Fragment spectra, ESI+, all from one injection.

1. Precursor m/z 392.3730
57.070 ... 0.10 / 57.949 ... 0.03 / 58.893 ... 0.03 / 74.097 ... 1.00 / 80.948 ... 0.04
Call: Small ions: 74.097 C4H12N+, 57.070 C4H9+. No confident formula. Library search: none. Retention time: 7.5 min.

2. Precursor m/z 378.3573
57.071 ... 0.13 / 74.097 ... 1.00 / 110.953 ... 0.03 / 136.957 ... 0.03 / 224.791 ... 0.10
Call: Ion formula probably C21H48NO4+. Retention time: 7.5 min.
Peak assignments: 57.071: C4H9+

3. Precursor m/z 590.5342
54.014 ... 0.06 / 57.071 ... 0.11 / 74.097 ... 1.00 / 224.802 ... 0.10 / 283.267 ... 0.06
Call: Small ions: 74.097 C4H12N+. Tentative formulas, best first: C34H72NO6+, score 0.19. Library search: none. Retention time: 7.5 min.

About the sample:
Mass spectrometer: Q Exactive HF
Study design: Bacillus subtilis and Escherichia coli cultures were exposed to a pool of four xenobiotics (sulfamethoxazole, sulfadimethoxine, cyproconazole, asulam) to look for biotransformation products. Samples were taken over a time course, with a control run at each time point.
Method: Q Exactive HF
Run type: blank
Title: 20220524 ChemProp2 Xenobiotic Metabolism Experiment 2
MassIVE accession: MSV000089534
